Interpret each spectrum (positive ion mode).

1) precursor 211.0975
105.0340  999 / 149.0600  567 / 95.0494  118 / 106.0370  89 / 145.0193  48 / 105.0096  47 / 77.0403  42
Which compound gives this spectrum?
[M+H]+ of C11H14O4, probably 2-(2-Hydroxyethoxy)ethyl benzoate, O=C(OCCOCCO)c1ccccc1. Class: Benzene and substituted derivatives. (p = 0.74). It comes off at 0.8 min.
Ranked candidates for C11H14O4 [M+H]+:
2-(2-Hydroxyethoxy)ethyl benzoate, O=C(OCCOCCO)c1ccccc1 (0.74)
other (0.26)
Peak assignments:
95.0494 = C6H7O+
105.0340 = C7H5O+ benzoyl
149.0600 = C9H9O2+ (C2H6O2 lost)

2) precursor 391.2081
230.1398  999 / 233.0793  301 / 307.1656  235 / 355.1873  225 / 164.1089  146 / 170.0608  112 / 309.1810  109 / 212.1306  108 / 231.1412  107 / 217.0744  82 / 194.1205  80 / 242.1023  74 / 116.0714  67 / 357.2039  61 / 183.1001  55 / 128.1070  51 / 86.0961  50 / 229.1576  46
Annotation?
Ion C17H31N2O8+, likely [M+H]+ of C17H30N2O8; structure open. Class: Carboxylic acids and derivatives. (p = 0.89). It comes off at 1.0 min.
Ranked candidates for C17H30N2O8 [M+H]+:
CC(C)CC(NCC(=O)C(O)C(O)C(O)CO)C(=O)N1CCCC1C(=O)O (in silico) (0.17)
CCC(C)C(NCC(=O)C(O)C(O)C(O)CO)C(=O)N1CCCC1C(=O)O (in silico) (0.03)
other (0.80)
Peak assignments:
86.0961 = C5H12N+
116.0714 = C5H10NO2+
128.1070 = C7H14NO+
164.1089 = C10H14NO+
170.0608 = C11H8NO+
229.1576 = C16H21O+
230.1398 = C11H20NO4+
233.0793 = C8H13N2O6+
242.1023 = C11H16NO5+
307.1656 = C16H23N2O4+ (CH8O4 lost)
309.1810 = C16H25N2O4+ (CH6O4 lost)
355.1873 = C17H27N2O6+ (2 H2O lost)

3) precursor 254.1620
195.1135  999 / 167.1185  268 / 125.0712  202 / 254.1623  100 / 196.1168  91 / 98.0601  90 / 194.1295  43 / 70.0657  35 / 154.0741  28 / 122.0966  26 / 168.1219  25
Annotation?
[M+H]+ of C11H19N5O2; a weak lead is Verpacamide A, NC(N)=NCCCC1NC(=O)C2CCCN2C1=O or something close to it. Class: Carboxylic acids and derivatives. (p = 0.68). It comes off at 0.4 min.
Ranked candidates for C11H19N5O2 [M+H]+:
Verpacamide A, NC(N)=NCCCC1NC(=O)C2CCCN2C1=O (0.68)
other (0.32)
Peak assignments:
98.0601 = C5H8NO+
125.0712 = C6H9N2O+
167.1185 = C9H15N2O+ (C2H5N3O lost)
194.1295 = C10H16N3O+ (CH4N2O lost)
195.1135 = C10H15N2O2+ (CH5N3 lost)
254.1623 = C11H20N5O2+ precursor

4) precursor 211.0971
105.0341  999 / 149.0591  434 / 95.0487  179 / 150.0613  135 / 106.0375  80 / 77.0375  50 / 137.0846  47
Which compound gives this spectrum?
[M+H]+ of C11H14O4, probably 2-(2-Hydroxyethoxy)ethyl benzoate, O=C(OCCOCCO)c1ccccc1. Class: Benzene and substituted derivatives. (p = 0.75). It comes off at 0.7 min.
Ranked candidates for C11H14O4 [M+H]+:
2-(2-Hydroxyethoxy)ethyl benzoate, O=C(OCCOCCO)c1ccccc1 (0.75)
other (0.25)
Peak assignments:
77.0375 = C6H5+ phenyl
95.0487 = C6H7O+
105.0341 = C7H5O+ benzoyl
149.0591 = C9H9O2+ (C2H6O2 lost)

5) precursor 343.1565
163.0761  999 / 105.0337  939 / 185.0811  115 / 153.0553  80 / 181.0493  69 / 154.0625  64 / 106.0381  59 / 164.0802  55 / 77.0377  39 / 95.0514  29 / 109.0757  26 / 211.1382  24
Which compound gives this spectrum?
Tentatively Di(propylene glycol) dibenzoate, CC(COCC(C)OC(=O)c1ccccc1)OC(=O)c1ccccc1 (C20H22O5, [M+H]+). Class: Benzene and substituted derivatives. (p = 0.59). It comes off at 2.3 min.
Ranked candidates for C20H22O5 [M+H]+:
Di(propylene glycol) dibenzoate, CC(COCC(C)OC(=O)c1ccccc1)OC(=O)c1ccccc1 (0.59)
2-(2-benzoyloxypropoxy)propyl benzoate, CC(COC(=O)c1ccccc1)OCC(C)OC(=O)c1ccccc1 (0.11)
3-(3-benzoyloxypropoxy)propyl benzoate, O=C(OCCCOCCCOC(=O)c1ccccc1)c1ccccc1 (0.10)
2-(1-benzoyloxypropan-2-yloxy)propyl benzoate, CC(COC(=O)c1ccccc1)OC(C)COC(=O)c1ccccc1 (0.09)
other (0.11)
Peak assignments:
105.0337 = C7H5O+
153.0553 = C8H9O3+
163.0761 = C10H11O2+
181.0493 = C9H9O4+
185.0811 = C9H13O4+

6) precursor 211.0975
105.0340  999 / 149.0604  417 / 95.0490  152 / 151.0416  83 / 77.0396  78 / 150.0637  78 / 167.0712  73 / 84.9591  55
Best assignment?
[M+H]+ of C11H14O4, probably 2-(2-Hydroxyethoxy)ethyl benzoate, O=C(OCCOCCO)c1ccccc1. Class: Benzene and substituted derivatives. (p = 0.73). It comes off at 0.8 min.
Ranked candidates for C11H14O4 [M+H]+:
2-(2-Hydroxyethoxy)ethyl benzoate, O=C(OCCOCCO)c1ccccc1 (0.73)
other (0.27)
Peak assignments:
77.0396 = C6H5+ phenyl
95.0490 = C6H7O+
105.0340 = C7H5O+ benzoyl
149.0604 = C9H9O2+ (C2H6O2 lost)
167.0712 = C9H11O3+ (C2H4O lost)

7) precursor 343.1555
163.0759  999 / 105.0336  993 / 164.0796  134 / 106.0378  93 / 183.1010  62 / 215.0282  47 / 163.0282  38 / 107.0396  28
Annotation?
Tentatively Di(propylene glycol) dibenzoate, CC(COCC(C)OC(=O)c1ccccc1)OC(=O)c1ccccc1 (C20H22O5, [M+H]+). Class: Benzene and substituted derivatives. (p = 0.60). It comes off at 1.2 min.
Ranked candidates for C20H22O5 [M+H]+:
Di(propylene glycol) dibenzoate, CC(COCC(C)OC(=O)c1ccccc1)OC(=O)c1ccccc1 (0.60)
2-(2-benzoyloxypropoxy)propyl benzoate, CC(COC(=O)c1ccccc1)OCC(C)OC(=O)c1ccccc1 (0.11)
3-(3-benzoyloxypropoxy)propyl benzoate, O=C(OCCCOCCCOC(=O)c1ccccc1)c1ccccc1 (0.10)
2-(1-benzoyloxypropan-2-yloxy)propyl benzoate, CC(COC(=O)c1ccccc1)OC(C)COC(=O)c1ccccc1 (0.09)
other (0.10)
Peak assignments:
105.0336 = C7H5O+
163.0759 = C10H11O2+
183.1010 = C10H15O3+

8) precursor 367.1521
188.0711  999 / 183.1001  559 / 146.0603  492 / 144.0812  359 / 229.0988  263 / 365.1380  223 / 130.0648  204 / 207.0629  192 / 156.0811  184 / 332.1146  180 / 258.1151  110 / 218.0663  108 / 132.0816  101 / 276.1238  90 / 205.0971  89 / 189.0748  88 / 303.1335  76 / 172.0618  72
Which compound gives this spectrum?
Tentatively 1-beta-D-Glucopyranosyl-L-tryptophan, NC(Cc1cn(C2OC(CO)C(O)C(O)C2O)c2ccccc12)C(=O)O (C17H22N2O7, [M+H]+). Class: Nucleoside and nucleotide analogues. (p = 0.68). It comes off at 1.0 min.
Ranked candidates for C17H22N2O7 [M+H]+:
1-beta-D-Glucopyranosyl-L-tryptophan, NC(Cc1cn(C2OC(CO)C(O)C(O)C2O)c2ccccc12)C(=O)O (0.68)
Tryptophan 2-C-mannoside, NC(Cc1c(C2OC(CO)C(O)C(O)C2O)[nH]c2ccccc12)C(=O)O (0.09)
other (0.23)
Peak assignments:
130.0648 = C9H8N+
132.0816 = C9H10N+
144.0812 = C10H10N+
146.0603 = C9H8NO+
156.0811 = C11H10N+
172.0618 = C7H10NO4+
188.0711 = C11H10NO2+
205.0971 = C11H13N2O2+
207.0629 = C6H11N2O6+
218.0663 = C8H12NO6+
229.0988 = C13H13N2O2+
258.1151 = C15H16NO3+
276.1238 = C15H18NO4+ (C2H5NO3 lost)
303.1335 = C16H19N2O4+ (CH2O2 + H2O lost)
332.1146 = C17H18NO6+ (H2O + NH3 lost)

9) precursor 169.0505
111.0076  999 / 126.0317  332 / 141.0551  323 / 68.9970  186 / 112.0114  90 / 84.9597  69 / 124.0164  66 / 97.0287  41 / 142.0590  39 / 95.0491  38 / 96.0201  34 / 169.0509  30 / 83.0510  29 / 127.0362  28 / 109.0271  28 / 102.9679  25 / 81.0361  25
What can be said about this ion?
Tentatively 2,6-Dimethoxyquinone, COC1=CC(=O)C=C(OC)C1=O (C8H8O4, [M+H]+). Class: Organooxygen compounds. (p = 0.60). It comes off at 1.7 min.
Ranked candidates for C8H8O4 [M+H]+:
2,6-Dimethoxyquinone, COC1=CC(=O)C=C(OC)C1=O (0.60)
2,5-Dimethoxy-1,4-benzoquinone, COC1=CC(=O)C(OC)=CC1=O (0.14)
4,5-dimethoxycyclohexa-3,5-diene-1,2-dione, COC1=CC(=O)C(=O)C=C1OC (0.05)
3,5-dimethoxycyclohexa-3,5-diene-1,2-dione, COC1=CC(=O)C(=O)C(OC)=C1 (0.04)
other (0.17)
Peak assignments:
68.9970 = C3HO2+
97.0287 = C5H5O2+ (C3H4O2 lost)
111.0076 = C5H3O3+ (C3H6O lost)
141.0551 = C7H9O3+ (CO lost)
169.0509 = C8H9O4+ precursor

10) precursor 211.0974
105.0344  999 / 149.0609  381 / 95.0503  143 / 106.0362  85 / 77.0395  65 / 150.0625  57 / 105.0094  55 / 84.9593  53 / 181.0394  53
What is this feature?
[M+H]+ of C11H14O4, probably 2-(2-Hydroxyethoxy)ethyl benzoate, O=C(OCCOCCO)c1ccccc1. Class: Benzene and substituted derivatives. (p = 0.74). It comes off at 1.4 min.
Ranked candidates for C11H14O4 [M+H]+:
2-(2-Hydroxyethoxy)ethyl benzoate, O=C(OCCOCCO)c1ccccc1 (0.74)
other (0.26)
Peak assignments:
77.0395 = C6H5+ phenyl
95.0503 = C6H7O+
105.0344 = C7H5O+ benzoyl
149.0609 = C9H9O2+ (C2H6O2 lost)

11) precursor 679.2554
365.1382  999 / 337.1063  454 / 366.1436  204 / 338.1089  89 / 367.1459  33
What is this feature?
Formula candidates: C40H39O10+, score 0.18. It comes off at 2.3 min.

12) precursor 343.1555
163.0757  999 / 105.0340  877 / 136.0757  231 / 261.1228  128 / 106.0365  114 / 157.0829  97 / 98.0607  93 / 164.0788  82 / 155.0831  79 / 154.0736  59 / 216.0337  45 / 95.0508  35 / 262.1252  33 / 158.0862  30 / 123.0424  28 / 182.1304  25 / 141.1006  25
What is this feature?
[M+H]+ of C20H22O5; a weak lead is Di(propylene glycol) dibenzoate, CC(COCC(C)OC(=O)c1ccccc1)OC(=O)c1ccccc1 or something close to it. A better scan would help confirm this. (p = 0.62). It comes off at 0.9 min.
Ranked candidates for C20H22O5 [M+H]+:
Di(propylene glycol) dibenzoate, CC(COCC(C)OC(=O)c1ccccc1)OC(=O)c1ccccc1 (0.28)
2-(2-benzoyloxypropoxy)propyl benzoate, CC(COC(=O)c1ccccc1)OCC(C)OC(=O)c1ccccc1 (0.17)
3-(3-benzoyloxypropoxy)propyl benzoate, O=C(OCCCOCCCOC(=O)c1ccccc1)c1ccccc1 (0.09)
other (0.46)
Peak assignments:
105.0340 = C7H5O+
163.0757 = C10H11O2+

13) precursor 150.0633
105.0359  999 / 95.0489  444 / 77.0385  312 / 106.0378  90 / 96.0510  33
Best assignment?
Composition C9H9O2+; not identified further. What was isolated is the M+1 isotope of that ion. It comes off at 0.7 min.

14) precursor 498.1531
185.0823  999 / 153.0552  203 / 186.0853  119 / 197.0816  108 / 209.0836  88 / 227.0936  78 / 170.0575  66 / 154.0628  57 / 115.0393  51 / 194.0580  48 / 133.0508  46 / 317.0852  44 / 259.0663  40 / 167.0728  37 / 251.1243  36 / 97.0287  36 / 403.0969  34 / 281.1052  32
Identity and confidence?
Best ion formula, uncertain: C19H29N3NaO9S+. This ion alone may not settle the call. (p = 0.70). It comes off at 2.5 min.
Peak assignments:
115.0393 = C5H7O3+
133.0508 = C5H9O4+
153.0552 = C8H9O3+
185.0823 = C9H13O4+
197.0816 = C10H13O4+
209.0836 = C8H17O4S+

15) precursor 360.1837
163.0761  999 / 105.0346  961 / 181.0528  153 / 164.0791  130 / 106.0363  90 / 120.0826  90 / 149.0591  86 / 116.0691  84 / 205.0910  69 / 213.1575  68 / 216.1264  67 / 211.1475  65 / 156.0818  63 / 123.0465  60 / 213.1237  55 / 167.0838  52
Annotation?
Tentatively Di(propylene glycol) dibenzoate, CC(COCC(C)OC(=O)c1ccccc1)OC(=O)c1ccccc1 (C20H22O5, [M+NH4]+). Class: Benzene and substituted derivatives. (p = 0.60). It comes off at 2.8 min.
Ranked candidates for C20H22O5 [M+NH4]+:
Di(propylene glycol) dibenzoate, CC(COCC(C)OC(=O)c1ccccc1)OC(=O)c1ccccc1 (0.60)
2-(2-benzoyloxypropoxy)propyl benzoate, CC(COC(=O)c1ccccc1)OCC(C)OC(=O)c1ccccc1 (0.14)
2-(1-benzoyloxypropan-2-yloxy)propyl benzoate, CC(COC(=O)c1ccccc1)OC(C)COC(=O)c1ccccc1 (0.06)
3-(3-benzoyloxypropoxy)propyl benzoate, O=C(OCCCOCCCOC(=O)c1ccccc1)c1ccccc1 (0.04)
other (0.16)
Peak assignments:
105.0346 = C7H5O+
149.0591 = C9H9O2+
156.0818 = C11H10N+
163.0761 = C10H11O2+
211.1475 = C16H19+

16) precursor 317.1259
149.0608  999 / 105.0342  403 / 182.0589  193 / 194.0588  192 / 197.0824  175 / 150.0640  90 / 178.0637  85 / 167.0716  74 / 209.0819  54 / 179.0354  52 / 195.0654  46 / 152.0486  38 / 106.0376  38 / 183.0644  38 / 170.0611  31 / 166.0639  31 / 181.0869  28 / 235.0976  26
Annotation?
Ion C14H21O8+, likely [M+H]+ of C14H20O8; structure open. A better scan would help confirm this. (p = 0.76). It comes off at 2.5 min.
Peak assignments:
105.0342 = C7H5O+
149.0608 = C9H9O2+
167.0716 = C9H11O3+
195.0654 = C10H11O4+
197.0824 = C10H13O4+
209.0819 = C11H13O4+

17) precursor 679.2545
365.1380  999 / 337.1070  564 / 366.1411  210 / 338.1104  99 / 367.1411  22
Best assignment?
Formula candidates: C40H39O10+, score 0.18. It comes off at 1.8 min.

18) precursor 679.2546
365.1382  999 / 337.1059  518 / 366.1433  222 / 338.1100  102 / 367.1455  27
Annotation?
Formula candidates: C40H39O10+, score 0.16. It comes off at 1.8 min.

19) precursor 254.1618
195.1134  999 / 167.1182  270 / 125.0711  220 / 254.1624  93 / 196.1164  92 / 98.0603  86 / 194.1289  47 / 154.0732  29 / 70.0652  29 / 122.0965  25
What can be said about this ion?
[M+H]+ of C11H19N5O2; a weak lead is Verpacamide A, NC(N)=NCCCC1NC(=O)C2CCCN2C1=O or something close to it. Class: Carboxylic acids and derivatives. (p = 0.59). It comes off at 0.3 min.
Ranked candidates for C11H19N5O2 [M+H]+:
Verpacamide A, NC(N)=NCCCC1NC(=O)C2CCCN2C1=O (0.59)
other (0.41)
Peak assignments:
98.0603 = C5H8NO+
125.0711 = C6H9N2O+
167.1182 = C9H15N2O+ (C2H5N3O lost)
194.1289 = C10H16N3O+ (CH4N2O lost)
195.1134 = C10H15N2O2+ (CH5N3 lost)
254.1624 = C11H20N5O2+ precursor

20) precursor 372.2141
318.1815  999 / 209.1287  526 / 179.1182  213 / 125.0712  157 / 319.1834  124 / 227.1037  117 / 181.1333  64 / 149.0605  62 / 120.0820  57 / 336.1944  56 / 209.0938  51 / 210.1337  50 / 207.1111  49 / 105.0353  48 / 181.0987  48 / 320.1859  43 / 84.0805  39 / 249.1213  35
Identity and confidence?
Mass differences fit 3 H2O to 318.1815. Low-mass fragments fit 120.0820 C8H10N+. Formula candidates: C17H30N3O6+, score 0.19. It comes off at 0.5 min.

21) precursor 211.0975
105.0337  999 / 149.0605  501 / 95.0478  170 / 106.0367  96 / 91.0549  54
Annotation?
[M+H]+ of C11H14O4; a weak lead is 2-(2-Hydroxyethoxy)ethyl benzoate, O=C(OCCOCCO)c1ccccc1 or something close to it. Class: Benzene and substituted derivatives. (p = 0.52). It comes off at 1.5 min.
Ranked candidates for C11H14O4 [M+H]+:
2-(2-Hydroxyethoxy)ethyl benzoate, O=C(OCCOCCO)c1ccccc1 (0.41)
other (0.59)
Peak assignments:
91.0549 = C7H7+
105.0337 = C7H5O+
149.0605 = C9H9O2+ (C2H6O2 lost)

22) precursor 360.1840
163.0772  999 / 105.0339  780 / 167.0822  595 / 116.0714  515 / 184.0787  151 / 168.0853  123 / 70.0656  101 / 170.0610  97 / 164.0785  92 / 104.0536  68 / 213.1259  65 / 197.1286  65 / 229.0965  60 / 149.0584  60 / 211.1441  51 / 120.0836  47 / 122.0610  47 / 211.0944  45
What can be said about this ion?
Best ion formula, uncertain: C20H26NO5+. A better scan would help confirm this. (p = 0.89). It comes off at 2.7 min.
Ranked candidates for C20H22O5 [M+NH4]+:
Di(propylene glycol) dibenzoate, CC(COCC(C)OC(=O)c1ccccc1)OC(=O)c1ccccc1 (0.30)
2-(2-benzoyloxypropoxy)propyl benzoate, CC(COC(=O)c1ccccc1)OCC(C)OC(=O)c1ccccc1 (0.08)
3-(2-benzoyloxypropoxy)propyl benzoate, CC(COCCCOC(=O)c1ccccc1)OC(=O)c1ccccc1 (0.07)
2-(1-benzoyloxypropan-2-yloxy)propyl benzoate, CC(COC(=O)c1ccccc1)OC(C)COC(=O)c1ccccc1 (0.04)
3-(3-benzoyloxypropoxy)propyl benzoate, O=C(OCCCOCCCOC(=O)c1ccccc1)c1ccccc1 (0.03)
other (0.48)
Peak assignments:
70.0656 = C4H8N+
105.0339 = C7H5O+
116.0714 = C5H10NO2+
122.0610 = C7H8NO+
163.0772 = C10H11O2+
170.0610 = C11H8NO+
213.1259 = C15H17O+

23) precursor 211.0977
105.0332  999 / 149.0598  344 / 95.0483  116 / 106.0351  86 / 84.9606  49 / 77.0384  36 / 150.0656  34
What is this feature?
[M+H]+ of C11H14O4, probably 2-(2-Hydroxyethoxy)ethyl benzoate, O=C(OCCOCCO)c1ccccc1. Class: Benzene and substituted derivatives. (p = 0.74). It comes off at 0.2 min.
Ranked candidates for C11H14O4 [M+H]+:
2-(2-Hydroxyethoxy)ethyl benzoate, O=C(OCCOCCO)c1ccccc1 (0.74)
other (0.26)
Peak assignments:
95.0483 = C6H7O+
105.0332 = C7H5O+ benzoyl
149.0598 = C9H9O2+ (C2H6O2 lost)

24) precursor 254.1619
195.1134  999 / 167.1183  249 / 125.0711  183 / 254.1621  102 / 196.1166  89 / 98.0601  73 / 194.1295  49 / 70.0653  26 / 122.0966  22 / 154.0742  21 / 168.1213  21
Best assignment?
[M+H]+ of C11H19N5O2; a weak lead is Verpacamide A, NC(N)=NCCCC1NC(=O)C2CCCN2C1=O or something close to it. Class: Carboxylic acids and derivatives. (p = 0.59). It comes off at 0.4 min.
Ranked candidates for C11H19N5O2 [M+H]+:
Verpacamide A, NC(N)=NCCCC1NC(=O)C2CCCN2C1=O (0.59)
other (0.41)
Peak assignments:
98.0601 = C5H8NO+
125.0711 = C6H9N2O+
167.1183 = C9H15N2O+ (C2H5N3O lost)
194.1295 = C10H16N3O+ (CH4N2O lost)
195.1134 = C10H15N2O2+ (CH5N3 lost)
254.1621 = C11H20N5O2+ precursor

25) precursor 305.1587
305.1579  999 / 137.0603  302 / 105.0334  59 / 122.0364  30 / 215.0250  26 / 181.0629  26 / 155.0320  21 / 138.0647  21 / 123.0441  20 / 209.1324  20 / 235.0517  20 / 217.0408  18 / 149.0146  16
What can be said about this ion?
[M+Na]+ of C12H26O7, probably Hexaethylene glycol, OCCOCCOCCOCCOCCOCCO. This ion alone may not settle the call. (p = 0.78). It comes off at 2.0 min.
Peak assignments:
105.0334 = C7H5O+
123.0441 = C7H7O2+
137.0603 = C8H9O2+
305.1579 = C12H26NaO7+ precursor

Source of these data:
Species: Homo sapiens
Instrument: maXis
Preparation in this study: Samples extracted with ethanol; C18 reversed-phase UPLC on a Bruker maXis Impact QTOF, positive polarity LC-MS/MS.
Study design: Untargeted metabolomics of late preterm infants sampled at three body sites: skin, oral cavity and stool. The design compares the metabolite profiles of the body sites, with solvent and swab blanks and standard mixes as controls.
Sample: clinical group: healthy late preterm infant; material: feces; method: C18 RP-UPLC maXis Impact positive mode
Keywords: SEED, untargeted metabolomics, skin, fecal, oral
